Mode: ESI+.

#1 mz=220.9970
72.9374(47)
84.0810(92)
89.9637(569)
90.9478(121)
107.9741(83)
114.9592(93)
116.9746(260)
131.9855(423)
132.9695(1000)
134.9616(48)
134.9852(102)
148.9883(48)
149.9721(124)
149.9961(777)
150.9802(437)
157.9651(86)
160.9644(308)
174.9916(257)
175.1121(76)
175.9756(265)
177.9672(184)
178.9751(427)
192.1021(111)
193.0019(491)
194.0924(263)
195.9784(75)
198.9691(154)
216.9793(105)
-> Likely inorganic or metal-containing ion. RT = 4 s

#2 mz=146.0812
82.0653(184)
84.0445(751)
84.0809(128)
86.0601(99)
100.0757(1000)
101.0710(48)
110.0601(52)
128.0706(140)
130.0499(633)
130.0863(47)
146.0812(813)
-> The ion is C6H12NO3+. This scan alone may not settle the call. RT = 14 s.
Fragment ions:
  146.0812 C6H12NO3+ precursor
  130.0499 C5H8NO3+
  128.0706 C6H10NO2+
  110.0601 C6H8NO+
  100.0757 C5H10NO+
  86.0601 C4H8NO+
  84.0809 C5H10N+
  84.0445 C4H6NO+
  82.0653 C5H8N+

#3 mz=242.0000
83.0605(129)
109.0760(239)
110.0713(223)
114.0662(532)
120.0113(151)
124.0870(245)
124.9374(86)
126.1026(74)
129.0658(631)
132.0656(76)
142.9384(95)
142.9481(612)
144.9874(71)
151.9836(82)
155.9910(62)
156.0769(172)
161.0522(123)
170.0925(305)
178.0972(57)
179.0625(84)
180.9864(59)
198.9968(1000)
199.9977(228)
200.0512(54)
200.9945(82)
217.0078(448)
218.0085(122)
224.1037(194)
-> Not annotated. RT = 15 s

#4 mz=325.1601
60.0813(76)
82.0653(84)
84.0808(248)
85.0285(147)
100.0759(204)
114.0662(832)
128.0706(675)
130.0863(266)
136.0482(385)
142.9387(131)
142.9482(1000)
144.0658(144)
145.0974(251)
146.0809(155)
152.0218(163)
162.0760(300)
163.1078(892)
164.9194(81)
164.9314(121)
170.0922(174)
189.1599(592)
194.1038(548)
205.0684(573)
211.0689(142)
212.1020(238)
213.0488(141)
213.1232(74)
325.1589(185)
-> Mass differences fit C6H10O5 to 163.1078, C6H12O6 to 145.0974. Fragments with one fitting formula: 170.0922 C7H12N3O2+, 163.1078 C6H15N2O3+, 146.0809 C6H12NO3+, 145.0974 C6H13N2O2+, 144.0658 C6H10NO3+, 130.0863 C6H12NO2+, 128.0706 C6H10NO2+, 100.0759 C5H10NO+, 85.0285 C4H5O2+, 84.0808 C5H10N+, 82.0653 C5H8N+, 60.0813 C3H10N+. RT = 15 s

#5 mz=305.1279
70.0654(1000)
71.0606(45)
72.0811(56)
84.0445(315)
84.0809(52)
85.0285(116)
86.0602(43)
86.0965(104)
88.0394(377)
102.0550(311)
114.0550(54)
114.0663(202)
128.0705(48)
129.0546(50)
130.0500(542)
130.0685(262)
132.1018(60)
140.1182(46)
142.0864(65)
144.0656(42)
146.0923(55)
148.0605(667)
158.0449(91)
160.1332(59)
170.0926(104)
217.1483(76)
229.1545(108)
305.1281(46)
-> Fragments with one fitting formula: 160.1332 C8H18NO2+, 146.0923 C5H12N3O2+, 142.0864 C7H12NO2+, 130.0500 C5H8NO3+, 114.0550 C5H8NO2+, 102.0550 C4H8NO2+, 88.0394 C3H6NO2+, 86.0965 C5H12N+, 85.0285 C4H5O2+, 84.0809 C5H10N+, 84.0445 C4H6NO+, 72.0811 C4H10N+, 70.0654 C4H8N+. Ranked ion formulas (unconfirmed): C11H21N4O4S+ 0.33. RT = 21 s

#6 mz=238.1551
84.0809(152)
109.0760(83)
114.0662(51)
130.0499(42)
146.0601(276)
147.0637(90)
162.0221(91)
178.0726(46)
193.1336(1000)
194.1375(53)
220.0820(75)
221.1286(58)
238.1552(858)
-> C12H20N3O2+; most likely C12H19N3O2 as [M+H]+. No structure assigned. RT = 22 s.
Fragment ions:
  238.1552 C12H20N3O2+ precursor
  221.1286 C12H17N2O2+
  193.1336 C11H17N2O+
  146.0601 C9H8NO+
  114.0662 C4H8N3O+
  109.0760 C6H9N2+
  84.0809 C5H10N+
Chance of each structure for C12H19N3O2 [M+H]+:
  2-amino-6-(pyridin-2-ylmethylamino)hexanoic acid, NC(CCCCNCc1ccccn1)C(=O)O (0.43)
  other (0.57)

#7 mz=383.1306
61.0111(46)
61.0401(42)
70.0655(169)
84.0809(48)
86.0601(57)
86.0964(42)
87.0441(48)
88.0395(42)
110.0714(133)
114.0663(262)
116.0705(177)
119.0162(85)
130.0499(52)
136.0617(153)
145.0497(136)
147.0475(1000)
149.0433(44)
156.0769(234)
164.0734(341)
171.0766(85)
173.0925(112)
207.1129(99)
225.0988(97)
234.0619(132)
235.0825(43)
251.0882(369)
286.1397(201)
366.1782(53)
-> Mass differences fit C5H8O4 to 251.0882. Fragments with one fitting formula: 171.0766 C7H11N2O3+, 130.0499 C5H8NO3+, 116.0705 C5H10NO2+, 86.0601 C4H8NO+, 70.0655 C4H8N+. RT = 26 s

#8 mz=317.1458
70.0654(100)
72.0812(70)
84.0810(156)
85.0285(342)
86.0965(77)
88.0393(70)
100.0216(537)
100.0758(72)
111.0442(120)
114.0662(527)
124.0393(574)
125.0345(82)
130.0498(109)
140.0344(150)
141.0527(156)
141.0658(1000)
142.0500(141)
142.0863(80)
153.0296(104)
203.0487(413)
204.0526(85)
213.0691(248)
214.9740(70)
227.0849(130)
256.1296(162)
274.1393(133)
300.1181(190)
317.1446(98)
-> Mass differences fit HNCO to 274.1393, C8H13NO5 to 114.0662. Fragments with one fitting formula: 153.0296 C6H5N2O3+, 142.0863 C7H12NO2+, 142.0500 C6H8NO3+, 141.0658 C6H9N2O2+, 140.0344 C6H6NO3+, 130.0498 C5H8NO3+, 125.0345 C5H5N2O2+, 124.0393 C6H6NO2+, 111.0442 C6H7O2+, 100.0758 C5H10NO+, 88.0393 C3H6NO2+, 86.0965 C5H12N+, 85.0285 C4H5O2+, 84.0810 C5H10N+, 72.0812 C4H10N+, 70.0654 C4H8N+. RT = 27 s

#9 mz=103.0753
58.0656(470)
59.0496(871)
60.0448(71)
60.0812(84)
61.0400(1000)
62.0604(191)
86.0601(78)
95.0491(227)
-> C5H11O2+; most likely C5H10O2 as [M+H]+. No structure assigned. Much of the strong signal is not assigned to this ion. RT = 27 s

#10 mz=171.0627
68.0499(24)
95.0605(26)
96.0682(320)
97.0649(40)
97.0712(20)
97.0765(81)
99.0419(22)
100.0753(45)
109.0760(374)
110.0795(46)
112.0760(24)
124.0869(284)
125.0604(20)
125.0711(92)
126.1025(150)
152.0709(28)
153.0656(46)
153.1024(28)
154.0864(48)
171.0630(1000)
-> Ion formula probably C6H12NaO4+. RT = 28 s

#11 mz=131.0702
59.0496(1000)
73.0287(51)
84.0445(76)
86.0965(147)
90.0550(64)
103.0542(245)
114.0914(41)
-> Fragments with one fitting formula: 90.0550 C3H8NO2+, 84.0445 C4H6NO+, 73.0287 C3H5O2+, 59.0496 C3H7O+. RT = 29 s

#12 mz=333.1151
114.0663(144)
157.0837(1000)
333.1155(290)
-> Ion formula probably C12H22NaO9+. RT = 29 s.
Fragment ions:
  333.1155 C12H22NaO9+ precursor
  157.0837 C6H14NaO3+

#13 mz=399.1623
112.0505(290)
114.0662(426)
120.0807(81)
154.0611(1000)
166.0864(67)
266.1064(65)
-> Fragments with one fitting formula: 120.0807 C8H10N+. RT = 30 s

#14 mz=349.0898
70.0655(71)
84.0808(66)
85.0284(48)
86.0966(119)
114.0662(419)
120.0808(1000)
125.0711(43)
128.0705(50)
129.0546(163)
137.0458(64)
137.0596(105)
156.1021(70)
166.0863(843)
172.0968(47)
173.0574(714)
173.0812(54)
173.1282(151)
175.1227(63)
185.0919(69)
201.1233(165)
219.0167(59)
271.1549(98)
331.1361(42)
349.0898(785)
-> Mass differences fit C6H8O6 to 173.0574. Fragments with one fitting formula: 156.1021 C8H14NO2+, 120.0808 C8H10N+, 86.0966 C5H12N+, 84.0808 C5H10N+, 70.0655 C4H8N+. Ranked ion formulas (unconfirmed): C11H18N4O7P+ 0.18. RT = 30 s

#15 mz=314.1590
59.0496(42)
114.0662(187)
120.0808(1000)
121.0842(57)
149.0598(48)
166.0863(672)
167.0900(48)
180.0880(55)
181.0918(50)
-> Fragments with one fitting formula: 120.0808 C8H10N+. Ranked ion formulas (unconfirmed): C15H24NO6+ 0.29. RT = 31 s

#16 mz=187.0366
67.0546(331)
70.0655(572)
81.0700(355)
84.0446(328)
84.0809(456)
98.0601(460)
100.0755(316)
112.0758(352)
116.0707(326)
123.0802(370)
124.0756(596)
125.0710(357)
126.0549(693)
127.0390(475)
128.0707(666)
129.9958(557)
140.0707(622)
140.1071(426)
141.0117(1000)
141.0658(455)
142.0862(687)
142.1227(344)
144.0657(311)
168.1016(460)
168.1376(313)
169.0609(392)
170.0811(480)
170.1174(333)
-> Fragments with one fitting formula: 98.0601 C5H8NO+, 84.0446 C4H6NO+, 70.0655 C4H8N+, 67.0546 C5H7+. RT = 31 s

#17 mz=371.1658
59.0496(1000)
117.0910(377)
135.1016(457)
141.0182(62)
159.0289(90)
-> Fragments with one fitting formula: 135.1016 C6H15O3+, 117.0910 C6H13O2+, 59.0496 C3H7O+. Ranked ion formulas (unconfirmed): C13H27N2O10+ 0.37. RT = 31 s

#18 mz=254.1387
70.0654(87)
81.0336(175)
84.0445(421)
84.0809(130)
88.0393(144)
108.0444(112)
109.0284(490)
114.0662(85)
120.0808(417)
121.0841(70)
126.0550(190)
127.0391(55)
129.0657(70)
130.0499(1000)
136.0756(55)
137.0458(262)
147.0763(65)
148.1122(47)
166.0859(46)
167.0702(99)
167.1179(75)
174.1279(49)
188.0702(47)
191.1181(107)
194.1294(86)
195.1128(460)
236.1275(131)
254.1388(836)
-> Ion formula probably C13H20NO4+. RT = 31 s.
Fragment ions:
  254.1388 C13H20NO4+ precursor
  236.1275 C13H18NO3+
  188.0702 C11H10NO2+
  174.1279 C12H16N+
  167.0702 C9H11O3+
  166.0859 C9H12NO2+
  148.1122 C10H14N+
  136.0756 C8H10NO+
  130.0499 C5H8NO3+
  127.0391 C6H7O3+
  126.0550 C6H8NO2+
  120.0808 C8H10N+
  109.0284 C6H5O2+
  108.0444 C6H6NO+
  88.0393 C3H6NO2+
  84.0809 C5H10N+
  84.0445 C4H6NO+
  81.0336 C5H5O+
  70.0654 C4H8N+

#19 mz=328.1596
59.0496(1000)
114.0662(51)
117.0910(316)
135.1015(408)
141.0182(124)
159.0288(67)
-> Ranked ion formulas (unconfirmed): C12H26NO9+ 0.68. Assuming C12H26NO9+: fragments: 159.0288 C6H7O5+, 141.0182 C6H5O4+, 135.1015 C6H15O3+, 117.0910 C6H13O2+, 59.0496 C3H7O+. RT = 32 s

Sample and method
Sample origin: Homo sapiens
Mass spectrometer: Q Exactive
Preparation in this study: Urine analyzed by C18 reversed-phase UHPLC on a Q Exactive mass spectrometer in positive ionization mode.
Method: C18 RP-UHPLC positive mode, Q Exactive
Clinical group: type 1 diabetes
Material: urine
Data set: SEED Grants - - Urine
Tags: GNPS, Urine, SEED Grants, Metabolomics
Accession: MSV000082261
